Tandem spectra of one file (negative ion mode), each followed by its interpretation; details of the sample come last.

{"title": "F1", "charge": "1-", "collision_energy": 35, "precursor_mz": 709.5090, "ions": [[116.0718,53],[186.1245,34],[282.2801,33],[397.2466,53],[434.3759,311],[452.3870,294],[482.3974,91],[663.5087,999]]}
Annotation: Formula candidates: C38H69N4O8- 0.09. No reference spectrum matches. Retention 3.9 min.

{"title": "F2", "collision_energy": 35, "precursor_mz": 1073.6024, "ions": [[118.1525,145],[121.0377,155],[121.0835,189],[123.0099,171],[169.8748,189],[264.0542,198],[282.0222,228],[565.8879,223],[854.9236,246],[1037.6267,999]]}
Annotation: Precursor loses HCl to 1037.6267. No confident formula. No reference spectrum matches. Retention 4.0 min.

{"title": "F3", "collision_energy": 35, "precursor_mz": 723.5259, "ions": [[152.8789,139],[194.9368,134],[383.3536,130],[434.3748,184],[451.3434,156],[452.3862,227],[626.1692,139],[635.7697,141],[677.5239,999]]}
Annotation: Precursor loses CH2O2 to 677.5239. Formula candidates: C39H71N4O8- 0.12. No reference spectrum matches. Retention 4.0 min.

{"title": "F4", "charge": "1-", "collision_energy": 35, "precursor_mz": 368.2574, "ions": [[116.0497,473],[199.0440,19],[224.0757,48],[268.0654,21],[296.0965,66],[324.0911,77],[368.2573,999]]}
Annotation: Best ion formula, uncertain: C24H34NO2-. (p = 0.54). Retention 4.0 min.
Annotated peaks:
  m/z 368.2573 precursor
  m/z 116.0497 C8H6N-

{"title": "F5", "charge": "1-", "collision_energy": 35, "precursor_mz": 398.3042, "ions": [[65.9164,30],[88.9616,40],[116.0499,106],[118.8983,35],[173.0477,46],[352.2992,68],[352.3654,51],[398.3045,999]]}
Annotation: Best ion formula, uncertain: C26H40NO2-. (p = 0.65). Retention 4.0 min.
Annotated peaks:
  m/z 398.3045 precursor
  m/z 352.2992 C25H38N- loss of CH2O2
  m/z 116.0499 C8H6N-

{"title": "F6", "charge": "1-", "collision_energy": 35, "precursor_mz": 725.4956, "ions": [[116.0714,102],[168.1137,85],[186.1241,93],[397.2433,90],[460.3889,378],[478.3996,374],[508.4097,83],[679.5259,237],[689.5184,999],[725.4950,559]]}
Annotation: Precursor loses HCl to 689.5184. No confident formula. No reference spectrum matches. Retention 4.0 min.

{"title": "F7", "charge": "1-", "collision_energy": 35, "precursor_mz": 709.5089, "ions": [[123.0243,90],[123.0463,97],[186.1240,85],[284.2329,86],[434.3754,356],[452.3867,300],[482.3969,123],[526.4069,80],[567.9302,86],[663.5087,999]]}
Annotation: Formula candidates: C38H69N4O8- 0.09. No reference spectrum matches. Retention 4.0 min.

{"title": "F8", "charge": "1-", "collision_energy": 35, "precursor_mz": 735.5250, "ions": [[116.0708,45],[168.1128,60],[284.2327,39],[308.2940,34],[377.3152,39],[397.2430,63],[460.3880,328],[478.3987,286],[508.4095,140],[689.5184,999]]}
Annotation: Precursor loses CH2O2 to 689.5184. Formula candidates: C40H71N4O8- 0.16. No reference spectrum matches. Retention 4.0 min.

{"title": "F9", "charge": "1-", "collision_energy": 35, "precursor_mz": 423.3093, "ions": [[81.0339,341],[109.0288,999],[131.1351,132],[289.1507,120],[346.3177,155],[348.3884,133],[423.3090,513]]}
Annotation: Best ion formula, uncertain: C25H43O5-. A better scan would help confirm this. (p = 0.70). Retention 4.0 min.
Annotated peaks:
  m/z 423.3090 precursor
  m/z 109.0288 C6H5O2-
  m/z 81.0339 C5H5O-

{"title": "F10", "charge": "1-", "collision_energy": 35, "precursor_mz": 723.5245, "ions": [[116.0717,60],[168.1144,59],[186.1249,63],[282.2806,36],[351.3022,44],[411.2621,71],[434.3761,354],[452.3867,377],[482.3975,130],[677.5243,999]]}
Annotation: Best ion formula, uncertain: C39H71N4O8-. (p = 0.61). Retention 4.0 min.
Annotated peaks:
  m/z 677.5243 C38H69N4O6- loss of CH2O2
  m/z 434.3761 C26H48N3O2-
  m/z 411.2621 C20H35N4O5-
  m/z 186.1249 C8H16N3O2-
  m/z 168.1144 C8H14N3O-
  m/z 116.0717 C5H10NO2-

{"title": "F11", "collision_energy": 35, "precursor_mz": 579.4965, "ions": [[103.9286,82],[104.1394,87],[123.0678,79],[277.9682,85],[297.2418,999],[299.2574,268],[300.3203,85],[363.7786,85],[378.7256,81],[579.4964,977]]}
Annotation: Ion C36H67O5-, likely [M-H]- of C36H68O5; structure open. (p = 0.74). Retention 4.0 min.
Annotated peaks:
  m/z 579.4964 precursor
  m/z 299.2574 C18H35O3-
  m/z 297.2418 C18H33O3-
Ranked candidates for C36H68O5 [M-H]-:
  10-[(E)-17-carboxyheptadec-6-en-9-yl]oxyoctadecanoic acid, CCCCCC=CCC(CCCCCCCCC(=O)O)OC(CCCCCCCC)CCCCCCCCC(=O)O 0.13
  12-[(Z,12R)-12-hydroxyoctadec-9-enoyl]oxyoctadecanoic acid, CCCCCCC(O)CC=CCCCCCCCC(=O)OC(CCCCCC)CCCCCCCCCCC(=O)O 0.08
  12-hydroxyoctadecanoyl 2-oxooctadecanoate, CCCCCCCCCCCCCCCCC(=O)C(=O)OC(=O)CCCCCCCCCCC(O)CCCCCC 0.04
  18-[(12R)-12-hydroxyoctadec-9-enoyl]oxyoctadecanoic acid, CCCCCCC(O)CC=CCCCCCCCC(=O)OCCCCCCCCCCCCCCCCCC(=O)O 0.03
  something else 0.72

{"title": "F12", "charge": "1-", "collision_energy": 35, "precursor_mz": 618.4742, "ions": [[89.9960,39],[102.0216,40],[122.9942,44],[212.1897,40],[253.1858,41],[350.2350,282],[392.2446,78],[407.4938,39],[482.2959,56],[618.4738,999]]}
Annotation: Best ion formula, uncertain: C34H68NO6S-. A better scan would help confirm this. (p = 0.76). Retention 4.0 min.
Annotated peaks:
  m/z 618.4738 precursor
  m/z 392.2446 C19H38NO5S-
  m/z 350.2350 C17H36NO4S-
  m/z 122.9942 C2H3O6-

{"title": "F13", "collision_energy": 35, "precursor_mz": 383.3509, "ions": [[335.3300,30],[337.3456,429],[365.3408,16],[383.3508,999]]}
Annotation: Composition C24H47O3-; not identified further. Likely class: Fatty Acyls. A better scan would help confirm this. (p = 0.98). Retention 4.1 min.
Annotated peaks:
  m/z 383.3508 precursor
  m/z 337.3456 C23H45O- loss of CH2O2
  m/z 335.3300 C23H43O- loss of CH4O2

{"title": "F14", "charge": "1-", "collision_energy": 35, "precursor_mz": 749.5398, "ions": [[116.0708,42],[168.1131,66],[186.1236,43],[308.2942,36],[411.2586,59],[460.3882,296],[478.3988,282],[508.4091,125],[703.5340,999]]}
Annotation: Best ion formula, uncertain: C41H73N4O8-. (p = 0.55). Retention 4.1 min.
Annotated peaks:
  m/z 703.5340 C40H71N4O6- loss of CH2O2
  m/z 478.3988 C28H52N3O3-
  m/z 460.3882 C28H50N3O2-
  m/z 411.2586 C20H35N4O5-
  m/z 186.1236 C8H16N3O2-
  m/z 168.1131 C8H14N3O-
  m/z 116.0708 C5H10NO2-

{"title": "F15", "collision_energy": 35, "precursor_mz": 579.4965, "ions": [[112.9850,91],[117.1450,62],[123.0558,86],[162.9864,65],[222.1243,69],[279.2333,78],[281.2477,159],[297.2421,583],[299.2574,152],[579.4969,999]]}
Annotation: Best ion formula, uncertain: C36H67O5-. (p = 0.81). Retention 4.1 min.
Annotated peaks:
  m/z 579.4969 precursor
  m/z 299.2574 C18H35O3-
  m/z 297.2421 C18H33O3-
  m/z 281.2477 C18H33O2-
  m/z 279.2333 C18H31O2-

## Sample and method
Organism or sample type: Homo sapiens
Acquired on: Obitrap ID-X Tribrid
Method: HILIC, negative ESI, metabolomics
Time: 834 days post-mortem
Clinical group: deceased body donor
Material: tibial bone
Decomposition stage: Skeletonised
Project: The “ForensOMICS” approach to forensic post-mortem interval estimation: combining metabolomics, lipidomics and proteomics for the analysis human skeletal remains
Repository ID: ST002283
